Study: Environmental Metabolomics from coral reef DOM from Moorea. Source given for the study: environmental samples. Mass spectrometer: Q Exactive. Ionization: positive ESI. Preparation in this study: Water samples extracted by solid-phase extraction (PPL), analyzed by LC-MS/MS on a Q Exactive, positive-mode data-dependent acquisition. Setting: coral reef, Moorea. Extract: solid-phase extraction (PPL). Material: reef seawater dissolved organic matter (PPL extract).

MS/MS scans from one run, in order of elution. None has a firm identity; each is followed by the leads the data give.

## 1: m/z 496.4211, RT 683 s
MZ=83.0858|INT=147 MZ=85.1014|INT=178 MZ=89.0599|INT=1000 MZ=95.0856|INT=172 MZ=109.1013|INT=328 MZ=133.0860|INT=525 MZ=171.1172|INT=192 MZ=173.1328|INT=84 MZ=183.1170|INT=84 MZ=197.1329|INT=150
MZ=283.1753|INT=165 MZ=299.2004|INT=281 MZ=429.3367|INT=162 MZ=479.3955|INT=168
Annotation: Tentative composition C26H58NO7+.
Peak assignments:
83.0858 C6H11+
85.1014 C6H13+
95.0856 C7H11+
109.1013 C8H13+
171.1172 C13H15+
173.1328 C13H17+
183.1170 C14H15+
197.1329 C15H17+
283.1753 C12H27O7+
479.3955 C26H55O7+ (loss of NH3)
Ranked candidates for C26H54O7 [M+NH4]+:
3,6,9,12,15,18-Hexaoxadotriacontan-1-ol, CCCCCCCCCCCCCCOCCOCCOCCOCCOCCOCCO 0.20
other 0.80

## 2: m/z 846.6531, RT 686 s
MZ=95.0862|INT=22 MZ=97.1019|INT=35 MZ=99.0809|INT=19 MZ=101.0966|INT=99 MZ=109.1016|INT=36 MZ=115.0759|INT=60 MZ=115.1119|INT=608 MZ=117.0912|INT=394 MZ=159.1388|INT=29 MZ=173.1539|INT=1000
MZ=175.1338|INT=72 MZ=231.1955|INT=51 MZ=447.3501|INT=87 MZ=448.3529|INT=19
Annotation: Likely formula C43H88O14 ([M+NH4]+, ion C43H92NO14+). Likely class: Organooxygen compounds.
Peak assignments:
101.0966 C6H13O+
115.0759 C6H11O2+
115.1119 C7H15O+
117.0912 C6H13O2+
173.1539 C10H21O2+
175.1338 C9H19O3+
231.1955 C13H27O3+
Ranked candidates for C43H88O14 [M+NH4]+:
CCCCOCC(C)OCC(C)OCC(C)OCC(C)OCC(C)OCC(C)OCC(C)OCC(C)OCC(C)OCC(C)OCC(C)OCC(C)OCC(C)O (in silico) 0.17
CCCCOC(C)COC(C)COC(C)COC(C)COC(C)COC(C)COC(C)COC(C)COC(C)COC(C)COC(C)COC(C)COC(C)CO 0.09
other 0.74

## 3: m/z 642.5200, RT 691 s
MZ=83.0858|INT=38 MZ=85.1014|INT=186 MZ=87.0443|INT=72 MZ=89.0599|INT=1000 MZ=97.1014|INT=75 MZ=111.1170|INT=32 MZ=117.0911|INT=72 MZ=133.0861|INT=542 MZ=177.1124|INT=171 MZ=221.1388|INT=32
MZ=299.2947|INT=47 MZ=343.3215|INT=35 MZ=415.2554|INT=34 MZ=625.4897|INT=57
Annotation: By mass alone: 133.0861 C6H13O3+, 117.0911 C6H13O2+, 97.1014 C7H13+, 89.0599 C4H9O2+, 87.0443 C4H7O2+, 85.1014 C6H13+.

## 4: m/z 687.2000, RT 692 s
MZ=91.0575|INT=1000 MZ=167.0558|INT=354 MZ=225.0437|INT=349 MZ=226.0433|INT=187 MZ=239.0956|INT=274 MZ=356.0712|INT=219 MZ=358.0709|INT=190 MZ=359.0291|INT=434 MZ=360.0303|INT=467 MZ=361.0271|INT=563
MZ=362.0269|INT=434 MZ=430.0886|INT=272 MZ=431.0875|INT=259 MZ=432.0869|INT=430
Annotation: Not annotated.

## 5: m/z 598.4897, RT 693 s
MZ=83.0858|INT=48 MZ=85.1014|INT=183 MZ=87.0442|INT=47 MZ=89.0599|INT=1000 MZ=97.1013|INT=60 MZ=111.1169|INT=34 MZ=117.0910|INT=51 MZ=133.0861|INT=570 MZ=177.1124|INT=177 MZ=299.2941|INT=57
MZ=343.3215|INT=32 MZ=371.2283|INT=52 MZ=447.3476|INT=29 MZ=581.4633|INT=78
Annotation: Tentatively CCCCCCCCCCCCCCCOCCOCCOCCOCCOCCOCCOCCOCCO or a related isomer (C31H64O9, [M+NH4]+).
Peak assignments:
83.0858 C6H11+
85.1014 C6H13+
87.0442 C4H7O2+
97.1013 C7H13+
117.0910 C6H13O2+
299.2941 C19H39O2+
371.2283 C16H35O9+
581.4633 C31H65O9+ (loss of NH3)
Ranked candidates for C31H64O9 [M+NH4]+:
CCCCCCCCCCCCCCCOCCOCCOCCOCCOCCOCCOCCOCCO 0.68
other 0.32

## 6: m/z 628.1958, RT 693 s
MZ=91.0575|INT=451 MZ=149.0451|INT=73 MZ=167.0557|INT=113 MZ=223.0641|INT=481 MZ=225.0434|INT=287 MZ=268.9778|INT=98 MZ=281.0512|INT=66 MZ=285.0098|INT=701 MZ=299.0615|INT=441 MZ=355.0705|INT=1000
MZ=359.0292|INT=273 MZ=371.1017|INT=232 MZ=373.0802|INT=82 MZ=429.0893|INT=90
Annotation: Likely siloxane background ion.

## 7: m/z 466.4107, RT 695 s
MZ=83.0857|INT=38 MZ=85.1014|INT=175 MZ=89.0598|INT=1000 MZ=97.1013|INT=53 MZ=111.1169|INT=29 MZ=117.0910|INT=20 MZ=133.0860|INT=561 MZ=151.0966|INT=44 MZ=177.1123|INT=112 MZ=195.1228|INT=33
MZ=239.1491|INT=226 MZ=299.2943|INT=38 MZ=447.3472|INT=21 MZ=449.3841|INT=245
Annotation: Tentatively CCCCCCCCCCCCCCCOCCOCCOCCOCCOCCO or a related isomer (C25H52O6, [M+NH4]+).
Peak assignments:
85.1014 C6H13+
97.1013 C7H13+
151.0966 C6H15O4+
239.1491 C10H23O6+
449.3841 C25H53O6+ (loss of NH3)
Ranked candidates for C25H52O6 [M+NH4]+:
CCCCCCCCCCCCCCCOCCOCCOCCOCCOCCO 0.54
other 0.46

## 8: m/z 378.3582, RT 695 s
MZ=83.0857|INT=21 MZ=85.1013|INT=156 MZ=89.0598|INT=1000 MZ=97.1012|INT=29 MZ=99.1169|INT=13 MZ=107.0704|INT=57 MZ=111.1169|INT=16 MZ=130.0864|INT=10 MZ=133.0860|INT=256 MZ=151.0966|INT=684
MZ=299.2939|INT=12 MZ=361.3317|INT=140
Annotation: Tentatively 2-[2-(2-pentadecoxyethoxy)ethoxy]ethanol, CCCCCCCCCCCCCCCOCCOCCOCCO or a related isomer (C21H44O4, [M+NH4]+).
Peak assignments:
85.1013 C6H13+
107.0704 C4H11O3+
151.0966 C6H15O4+
361.3317 C21H45O4+ (loss of NH3)
Ranked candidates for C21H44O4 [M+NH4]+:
2-[2-(2-pentadecoxyethoxy)ethoxy]ethanol, CCCCCCCCCCCCCCCOCCOCCOCCO 0.66
other 0.34

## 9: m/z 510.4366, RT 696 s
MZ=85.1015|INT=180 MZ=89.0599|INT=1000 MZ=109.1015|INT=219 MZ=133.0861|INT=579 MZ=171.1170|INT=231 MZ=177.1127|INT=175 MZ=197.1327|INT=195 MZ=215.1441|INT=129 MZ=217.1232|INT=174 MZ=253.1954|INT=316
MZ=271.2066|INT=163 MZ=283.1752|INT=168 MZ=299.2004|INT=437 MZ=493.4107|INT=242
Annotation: Likely formula C27H56O7 ([M+NH4]+, ion C27H60NO7+). A better scan would help confirm this.
Peak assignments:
85.1015 C6H13+
109.1015 C8H13+
171.1170 C13H15+
197.1327 C15H17+
215.1441 C15H19O+
253.1954 C19H25+
271.2066 C19H27O+
283.1752 C12H27O7+
493.4107 C27H57O7+ (loss of NH3)
Ranked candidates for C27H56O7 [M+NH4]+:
CCCCCCCCCCCCCCCOCCOCCOCCOCCOCCOCCO 0.41
other 0.59

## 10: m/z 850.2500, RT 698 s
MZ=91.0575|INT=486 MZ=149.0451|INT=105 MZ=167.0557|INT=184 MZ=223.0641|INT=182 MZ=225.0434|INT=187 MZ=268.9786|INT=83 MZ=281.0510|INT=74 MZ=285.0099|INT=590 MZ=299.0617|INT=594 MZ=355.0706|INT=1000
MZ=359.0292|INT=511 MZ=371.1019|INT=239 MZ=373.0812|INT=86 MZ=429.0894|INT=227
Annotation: Likely siloxane background ion.

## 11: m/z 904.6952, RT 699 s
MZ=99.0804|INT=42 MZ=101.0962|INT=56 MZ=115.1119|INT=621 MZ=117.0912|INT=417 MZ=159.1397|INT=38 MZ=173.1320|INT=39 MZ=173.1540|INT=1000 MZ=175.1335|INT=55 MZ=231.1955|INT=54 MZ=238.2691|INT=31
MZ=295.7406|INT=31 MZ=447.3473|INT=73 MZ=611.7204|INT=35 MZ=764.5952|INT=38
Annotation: Tentative composition C46H98NO15+.
Peak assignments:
99.0804 C6H11O+
101.0962 C6H13O+
115.1119 C7H15O+
117.0912 C6H13O2+
173.1540 C10H21O2+
175.1335 C9H19O3+
231.1955 C13H27O3+
447.3473 C28H47O4+
Ranked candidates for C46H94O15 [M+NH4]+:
CCCCOCC(C)OCC(C)OCC(C)OCC(C)OCC(C)OCC(C)OCC(C)OCC(C)OCC(C)OCC(C)OCC(C)OCC(C)OCC(C)OCC(C)O 0.43
CCCCOC(C)COC(C)COC(C)COC(C)COC(C)COC(C)COC(C)COC(C)COC(C)COC(C)COC(C)COC(C)COC(C)COC(C)CO 0.09
other 0.48

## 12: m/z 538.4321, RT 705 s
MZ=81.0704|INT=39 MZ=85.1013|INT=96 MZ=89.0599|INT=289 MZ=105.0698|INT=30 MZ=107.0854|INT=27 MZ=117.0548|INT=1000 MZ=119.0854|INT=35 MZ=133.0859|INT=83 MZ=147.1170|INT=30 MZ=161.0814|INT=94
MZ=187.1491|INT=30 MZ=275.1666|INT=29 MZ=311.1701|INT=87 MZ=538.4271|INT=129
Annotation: [M+NH4]+ of C28H56O8; probably CCCCCCCCCCCCCCCOCCOCCOCCOCCOCCOCC(=O)OC or a near isomer.
Peak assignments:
85.1013 C6H13+
117.0548 C5H9O3+
161.0814 C7H13O4+
311.1701 C13H27O8+
538.4271 precursor
Ranked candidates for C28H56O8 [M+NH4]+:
CCCCCCCCCCCCCCCOCCOCCOCCOCCOCCOCC(=O)OC 0.70
other 0.30

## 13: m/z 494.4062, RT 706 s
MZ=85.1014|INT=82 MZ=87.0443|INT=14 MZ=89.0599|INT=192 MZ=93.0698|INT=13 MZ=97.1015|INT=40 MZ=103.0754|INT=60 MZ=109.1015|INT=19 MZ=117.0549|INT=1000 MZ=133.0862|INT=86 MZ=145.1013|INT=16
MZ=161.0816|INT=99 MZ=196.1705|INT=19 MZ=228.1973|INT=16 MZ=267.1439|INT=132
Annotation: Tentatively CCCCCCCCCCCCCCCOCCOCCOCCOCCOCC(=O)OC or a related isomer (C26H52O7, [M+NH4]+).
Peak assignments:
85.1014 C6H13+
103.0754 C5H11O2+
117.0549 C5H9O3+
161.0816 C7H13O4+
267.1439 C11H23O7+
Ranked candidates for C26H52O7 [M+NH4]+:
CCCCCCCCCCCCCCCOCCOCCOCCOCCOCC(=O)OC 0.69
other 0.31

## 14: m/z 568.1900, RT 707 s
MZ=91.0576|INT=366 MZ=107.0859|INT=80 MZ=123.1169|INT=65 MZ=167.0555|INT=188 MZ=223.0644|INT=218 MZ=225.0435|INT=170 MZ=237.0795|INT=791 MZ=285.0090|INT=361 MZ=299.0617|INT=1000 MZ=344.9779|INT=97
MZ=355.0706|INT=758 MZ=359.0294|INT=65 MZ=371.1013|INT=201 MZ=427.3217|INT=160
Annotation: Likely siloxane background ion.

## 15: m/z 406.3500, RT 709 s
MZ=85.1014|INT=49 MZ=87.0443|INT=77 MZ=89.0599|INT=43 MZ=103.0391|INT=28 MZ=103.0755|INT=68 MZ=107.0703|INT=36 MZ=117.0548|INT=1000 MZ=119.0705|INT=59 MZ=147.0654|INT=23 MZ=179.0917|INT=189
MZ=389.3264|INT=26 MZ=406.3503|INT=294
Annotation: By mass alone: 119.0705 C5H11O3+, 117.0548 C5H9O3+, 103.0755 C5H11O2+, 87.0443 C4H7O2+.

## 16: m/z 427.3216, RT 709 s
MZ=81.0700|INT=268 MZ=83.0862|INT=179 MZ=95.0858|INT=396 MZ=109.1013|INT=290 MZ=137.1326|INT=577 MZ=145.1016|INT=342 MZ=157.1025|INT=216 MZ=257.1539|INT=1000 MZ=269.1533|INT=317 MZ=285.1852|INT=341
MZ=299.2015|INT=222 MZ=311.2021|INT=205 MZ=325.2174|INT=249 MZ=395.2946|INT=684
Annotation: Tentative composition C28H43O3+.
Peak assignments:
81.0700 C6H9+
83.0862 C6H11+
95.0858 C7H11+
109.1013 C8H13+
137.1326 C10H17+
257.1539 C17H21O2+ (loss of C11H22O)
269.1533 C18H21O2+ (loss of C10H22O)
285.1852 C19H25O2+ (loss of C9H18O)
299.2015 C20H27O2+ (loss of C8H16O)
311.2021 C21H27O2+ (loss of C7H16O)
325.2174 C22H29O2+ (loss of C6H14O)
395.2946 C27H39O2+ (loss of CH4O)

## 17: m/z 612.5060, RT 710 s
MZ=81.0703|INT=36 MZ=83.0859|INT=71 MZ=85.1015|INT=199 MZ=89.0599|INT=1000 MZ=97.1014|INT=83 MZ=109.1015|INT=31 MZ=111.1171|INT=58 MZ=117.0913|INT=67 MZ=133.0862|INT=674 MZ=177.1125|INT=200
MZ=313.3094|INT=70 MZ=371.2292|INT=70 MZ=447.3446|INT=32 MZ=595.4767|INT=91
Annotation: Tentatively CCCCCCCCCCCCCCCCOCCOCCOCCOCCOCCOCCOCCOCCO or a related isomer (C32H66O9, [M+NH4]+). Likely class: Organooxygen compounds.
Peak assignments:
83.0859 C6H11+
85.1015 C6H13+
97.1014 C7H13+
111.1171 C8H15+
117.0913 C6H13O2+
313.3094 C20H41O2+
371.2292 C16H35O9+
595.4767 C32H67O9+ (loss of NH3)
Ranked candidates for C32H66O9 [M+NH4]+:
CCCCCCCCCCCCCCCCOCCOCCOCCOCCOCCOCCOCCOCCO 0.53
other 0.47

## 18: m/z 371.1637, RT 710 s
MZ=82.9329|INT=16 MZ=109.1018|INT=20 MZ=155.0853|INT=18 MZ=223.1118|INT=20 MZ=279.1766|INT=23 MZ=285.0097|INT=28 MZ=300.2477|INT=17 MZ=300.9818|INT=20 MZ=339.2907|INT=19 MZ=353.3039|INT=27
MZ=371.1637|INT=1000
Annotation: Likely siloxane background ion. A better scan would help confirm this.

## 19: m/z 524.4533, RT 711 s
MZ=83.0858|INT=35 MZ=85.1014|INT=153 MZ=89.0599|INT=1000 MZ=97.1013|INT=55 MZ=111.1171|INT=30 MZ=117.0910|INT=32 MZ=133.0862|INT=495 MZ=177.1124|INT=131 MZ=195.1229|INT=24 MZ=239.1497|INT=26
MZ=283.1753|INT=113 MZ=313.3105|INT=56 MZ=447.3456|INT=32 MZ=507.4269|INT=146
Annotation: Tentatively CCCCCCCCCCCCCCCCOCCOCCOCCOCCOCCOCCO or a related isomer (C28H58O7, [M+NH4]+). Likely class: Organooxygen compounds.
Peak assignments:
85.1014 C6H13+
97.1013 C7H13+
283.1753 C12H27O7+
507.4269 C28H59O7+ (loss of NH3)
Ranked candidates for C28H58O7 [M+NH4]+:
CCCCCCCCCCCCCCCCOCCOCCOCCOCCOCCOCCO 0.57
other 0.43

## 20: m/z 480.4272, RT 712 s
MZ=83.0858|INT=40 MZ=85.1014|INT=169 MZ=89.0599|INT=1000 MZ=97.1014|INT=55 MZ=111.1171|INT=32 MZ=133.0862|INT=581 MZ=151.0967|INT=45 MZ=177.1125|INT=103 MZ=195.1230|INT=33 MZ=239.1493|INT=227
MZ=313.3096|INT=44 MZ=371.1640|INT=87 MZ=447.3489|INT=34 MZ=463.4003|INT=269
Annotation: Tentatively 2-[2-[2-[2-(2-hexadecoxyethoxy)ethoxy]ethoxy]ethoxy]ethanol, CCCCCCCCCCCCCCCCOCCOCCOCCOCCOCCO or a related isomer (C26H54O6, [M+NH4]+).
Peak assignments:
85.1014 C6H13+
97.1014 C7H13+
151.0967 C6H15O4+
239.1493 C10H23O6+
463.4003 C26H55O6+ (loss of NH3)
Ranked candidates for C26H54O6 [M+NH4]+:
2-[2-[2-[2-(2-hexadecoxyethoxy)ethoxy]ethoxy]ethoxy]ethanol, CCCCCCCCCCCCCCCCOCCOCCOCCOCCOCCO 0.69
other 0.31

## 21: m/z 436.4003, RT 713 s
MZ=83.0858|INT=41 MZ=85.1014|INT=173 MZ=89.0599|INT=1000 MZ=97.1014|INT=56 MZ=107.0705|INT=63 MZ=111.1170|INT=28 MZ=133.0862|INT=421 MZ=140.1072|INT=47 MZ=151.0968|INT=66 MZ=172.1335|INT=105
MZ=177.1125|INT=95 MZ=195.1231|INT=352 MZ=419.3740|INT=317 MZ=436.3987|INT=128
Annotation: [M+NH4]+ of C24H50O5; probably 2-[2-[2-(2-hexadecoxyethoxy)ethoxy]ethoxy]ethanol, CCCCCCCCCCCCCCCCOCCOCCOCCOCCO or a near isomer. Likely class: Organooxygen compounds.
Peak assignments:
83.0858 C6H11+
85.1014 C6H13+
97.1014 C7H13+
107.0705 C4H11O3+
151.0968 C6H15O4+
172.1335 C9H18NO2+
195.1231 C8H19O5+
419.3740 C24H51O5+ (loss of NH3)
436.3987 precursor
Ranked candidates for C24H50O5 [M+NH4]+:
2-[2-[2-(2-hexadecoxyethoxy)ethoxy]ethoxy]ethanol, CCCCCCCCCCCCCCCCOCCOCCOCCOCCO 0.73
other 0.27

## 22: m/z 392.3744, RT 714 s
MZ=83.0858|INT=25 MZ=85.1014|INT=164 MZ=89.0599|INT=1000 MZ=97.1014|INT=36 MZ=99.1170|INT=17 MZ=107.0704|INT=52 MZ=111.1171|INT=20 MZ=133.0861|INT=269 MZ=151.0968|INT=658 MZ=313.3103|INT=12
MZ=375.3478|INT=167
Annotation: [M+NH4]+ of C22H46O4; probably 2-[2-(2-hexadecoxyethoxy)ethoxy]ethanol, CCCCCCCCCCCCCCCCOCCOCCOCCO or a near isomer.
Peak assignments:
85.1014 C6H13+
107.0704 C4H11O3+
151.0968 C6H15O4+
375.3478 C22H47O4+ (loss of NH3)
Ranked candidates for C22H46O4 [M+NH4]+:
2-[2-(2-hexadecoxyethoxy)ethoxy]ethanol, CCCCCCCCCCCCCCCCOCCOCCOCCO 0.71
other 0.29

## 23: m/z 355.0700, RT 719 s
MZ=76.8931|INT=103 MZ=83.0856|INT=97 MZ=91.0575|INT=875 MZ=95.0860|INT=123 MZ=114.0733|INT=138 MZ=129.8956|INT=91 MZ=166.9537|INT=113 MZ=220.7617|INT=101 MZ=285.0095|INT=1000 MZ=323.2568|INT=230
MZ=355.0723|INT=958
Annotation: By mass alone: 95.0860 C7H11+, 83.0856 C6H11+.

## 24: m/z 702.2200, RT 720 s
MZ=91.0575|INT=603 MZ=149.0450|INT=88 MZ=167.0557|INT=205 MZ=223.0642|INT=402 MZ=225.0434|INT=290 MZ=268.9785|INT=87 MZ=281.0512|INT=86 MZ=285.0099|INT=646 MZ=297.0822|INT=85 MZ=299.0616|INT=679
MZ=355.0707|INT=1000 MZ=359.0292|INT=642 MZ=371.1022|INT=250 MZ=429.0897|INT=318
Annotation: Likely siloxane background ion.

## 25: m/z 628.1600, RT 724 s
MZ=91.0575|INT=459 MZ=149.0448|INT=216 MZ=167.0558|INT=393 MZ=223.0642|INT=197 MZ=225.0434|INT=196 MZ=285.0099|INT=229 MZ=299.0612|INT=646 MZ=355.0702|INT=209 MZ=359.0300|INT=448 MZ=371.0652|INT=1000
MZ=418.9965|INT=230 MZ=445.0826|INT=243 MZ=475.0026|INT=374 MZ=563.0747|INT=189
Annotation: Likely siloxane background ion.

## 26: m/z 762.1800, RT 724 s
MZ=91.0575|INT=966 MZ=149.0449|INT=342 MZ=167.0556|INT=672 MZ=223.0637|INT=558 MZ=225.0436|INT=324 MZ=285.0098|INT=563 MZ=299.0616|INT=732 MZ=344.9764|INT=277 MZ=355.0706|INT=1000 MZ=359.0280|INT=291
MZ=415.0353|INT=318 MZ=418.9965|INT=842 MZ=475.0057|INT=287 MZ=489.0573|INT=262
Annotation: Likely siloxane background ion.

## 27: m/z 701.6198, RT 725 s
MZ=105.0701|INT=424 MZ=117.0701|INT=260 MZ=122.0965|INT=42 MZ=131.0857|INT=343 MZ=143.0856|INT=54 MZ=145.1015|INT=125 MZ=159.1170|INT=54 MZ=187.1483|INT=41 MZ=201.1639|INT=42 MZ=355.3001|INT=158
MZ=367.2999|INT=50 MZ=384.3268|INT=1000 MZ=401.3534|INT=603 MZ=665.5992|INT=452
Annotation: Tentatively CCCCCCC(O)CCCCCCCCCCC(=O)NCc1cccc(CNC(=O)CCCCCCCCCCC(O)CCCCCC)c1 or a related isomer (C44H80N2O4, [M+H]+).
Peak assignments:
105.0701 C8H9+
117.0701 C9H9+
122.0965 C8H12N+
143.0856 C11H11+
159.1170 C12H15+
187.1483 C14H19+
201.1639 C15H21+
355.3001 C25H39O+
367.2999 C26H39O+
384.3268 C26H42NO+
401.3534 C26H45N2O+
665.5992 C44H77N2O2+ (loss of 2 H2O)
Ranked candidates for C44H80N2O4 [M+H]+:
CCCCCCC(O)CCCCCCCCCCC(=O)NCc1cccc(CNC(=O)CCCCCCCCCCC(O)CCCCCC)c1 0.53
other 0.47

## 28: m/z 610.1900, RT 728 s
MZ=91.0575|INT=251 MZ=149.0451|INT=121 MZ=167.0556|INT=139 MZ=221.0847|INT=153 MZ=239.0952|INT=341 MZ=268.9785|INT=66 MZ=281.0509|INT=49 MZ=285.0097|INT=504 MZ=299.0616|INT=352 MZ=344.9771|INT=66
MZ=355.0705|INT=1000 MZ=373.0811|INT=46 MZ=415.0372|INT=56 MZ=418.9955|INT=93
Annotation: Likely siloxane background ion.

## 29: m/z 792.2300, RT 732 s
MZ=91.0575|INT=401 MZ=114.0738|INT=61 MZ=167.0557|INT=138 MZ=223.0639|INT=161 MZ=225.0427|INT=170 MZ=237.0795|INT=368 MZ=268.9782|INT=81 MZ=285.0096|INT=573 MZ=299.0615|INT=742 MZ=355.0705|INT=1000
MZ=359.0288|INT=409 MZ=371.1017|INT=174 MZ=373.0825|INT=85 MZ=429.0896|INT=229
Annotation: Likely siloxane background ion.
